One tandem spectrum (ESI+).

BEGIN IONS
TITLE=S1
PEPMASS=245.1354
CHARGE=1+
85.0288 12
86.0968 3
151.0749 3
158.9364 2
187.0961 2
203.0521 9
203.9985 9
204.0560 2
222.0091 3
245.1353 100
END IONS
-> No formula scored well. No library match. RT = 317 s

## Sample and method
Sample origin: Aspergillus wentii
Instrument: Q Exactive
Dataset: FAC-MS A terreus
Repository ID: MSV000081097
